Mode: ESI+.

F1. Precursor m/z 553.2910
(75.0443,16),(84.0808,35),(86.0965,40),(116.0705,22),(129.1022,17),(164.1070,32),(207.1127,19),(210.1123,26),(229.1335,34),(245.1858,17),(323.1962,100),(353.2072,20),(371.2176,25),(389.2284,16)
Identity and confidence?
Low-mass fragments fit 116.0705 C5H10NO2+, 86.0965 C5H12N+, 84.0808 C5H10N+, 75.0443 C3H7O2+. Commonly read as 86.0965 (leucine or isoleucine immonium), 84.0808 (lysine or pipecolate immonium), though other structures fit. Ranked ion formulas (unconfirmed): C31H41N2O7+, score 0.11. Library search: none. RT 2.4 min.

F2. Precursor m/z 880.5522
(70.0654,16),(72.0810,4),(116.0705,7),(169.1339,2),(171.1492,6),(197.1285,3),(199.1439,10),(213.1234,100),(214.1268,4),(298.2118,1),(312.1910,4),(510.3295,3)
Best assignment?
Low-mass fragments fit 116.0705 C5H10NO2+, 70.0654 C4H8N+. Commonly read as 70.0654 (proline immonium), though other structures fit. No formula scored well. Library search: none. RT 2.5 min.

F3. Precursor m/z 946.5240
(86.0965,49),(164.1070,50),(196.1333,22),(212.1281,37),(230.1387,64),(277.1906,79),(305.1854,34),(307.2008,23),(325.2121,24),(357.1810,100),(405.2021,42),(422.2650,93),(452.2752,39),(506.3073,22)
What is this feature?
Low-mass fragments fit 86.0965 C5H12N+. Commonly read as 86.0965 (leucine or isoleucine immonium), though other structures fit. No formula scored well. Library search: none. RT 2.6 min.

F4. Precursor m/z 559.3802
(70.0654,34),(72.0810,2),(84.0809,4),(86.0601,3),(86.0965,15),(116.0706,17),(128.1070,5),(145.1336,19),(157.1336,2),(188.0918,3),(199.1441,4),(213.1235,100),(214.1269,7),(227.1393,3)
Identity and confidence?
Low-mass fragments fit 145.1336 C7H17N2O+, 116.0706 C5H10NO2+, 86.0965 C5H12N+, 70.0654 C4H8N+. Commonly read as 70.0654 (proline immonium), though other structures fit. Ranked ion formulas (unconfirmed): C26H51N6O7+, score 0.36. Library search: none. RT 2.7 min.

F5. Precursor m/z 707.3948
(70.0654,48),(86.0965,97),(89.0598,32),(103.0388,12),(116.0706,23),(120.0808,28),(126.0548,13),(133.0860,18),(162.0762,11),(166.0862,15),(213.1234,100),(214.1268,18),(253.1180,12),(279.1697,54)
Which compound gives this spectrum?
Low-mass fragments fit 133.0860 C6H13O3+, 120.0808 C8H10N+, 116.0706 C5H10NO2+, 103.0388 C4H7O3+, 89.0598 C4H9O2+, 86.0965 C5H12N+, 70.0654 C4H8N+. Commonly read as 133.0860 (polyethylene glycol unit), 120.0808 (phenylalanine immonium), 89.0598 (polyethylene glycol unit), though other structures fit. Ranked ion formulas (unconfirmed): C33H59N2O14+, score 0.16. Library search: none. RT 2.7 min.

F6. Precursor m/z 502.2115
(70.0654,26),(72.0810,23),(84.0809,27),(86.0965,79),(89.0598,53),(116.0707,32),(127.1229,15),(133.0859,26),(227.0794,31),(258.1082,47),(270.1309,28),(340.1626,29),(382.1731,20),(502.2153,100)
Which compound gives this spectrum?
Low-mass fragments fit 127.1229 C7H15N2+, 116.0707 C5H10NO2+, 89.0598 C4H9O2+, 86.0965 C5H12N+, 84.0809 C5H10N+, 72.0810 C4H10N+, 70.0654 C4H8N+. Commonly read as 89.0598 (polyethylene glycol unit), 86.0965 (leucine or isoleucine immonium), 84.0809 (lysine or pipecolate immonium), though other structures fit. No formula scored well. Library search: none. RT 2.7 min.

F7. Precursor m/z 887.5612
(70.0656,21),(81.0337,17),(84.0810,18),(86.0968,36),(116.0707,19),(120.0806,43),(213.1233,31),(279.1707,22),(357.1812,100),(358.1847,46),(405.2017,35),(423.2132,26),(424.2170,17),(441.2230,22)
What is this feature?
Low-mass fragments fit 120.0806 C8H10N+, 116.0707 C5H10NO2+, 86.0968 C5H12N+, 84.0810 C5H10N+, 81.0337 C5H5O+, 70.0656 C4H8N+. Commonly read as 120.0806 (phenylalanine immonium), 86.0968 (leucine or isoleucine immonium), 84.0810 (lysine or pipecolate immonium), though other structures fit. No formula scored well. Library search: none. RT 2.7 min.

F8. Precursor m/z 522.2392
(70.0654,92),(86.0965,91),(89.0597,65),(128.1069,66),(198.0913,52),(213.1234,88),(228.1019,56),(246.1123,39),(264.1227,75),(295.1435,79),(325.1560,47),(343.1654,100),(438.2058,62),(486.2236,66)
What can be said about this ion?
Low-mass fragments fit 89.0597 C4H9O2+, 86.0965 C5H12N+, 70.0654 C4H8N+. Commonly read as 89.0597 (polyethylene glycol unit), 86.0965 (leucine or isoleucine immonium), 70.0654 (proline immonium), though other structures fit. No formula scored well. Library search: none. RT 2.7 min.

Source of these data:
Species: Homo sapiens
Instrument: Q Exactive
Study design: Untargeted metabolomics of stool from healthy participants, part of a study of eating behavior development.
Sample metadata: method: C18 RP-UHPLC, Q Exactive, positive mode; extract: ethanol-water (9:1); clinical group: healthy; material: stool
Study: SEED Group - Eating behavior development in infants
Tags: Metabolomics
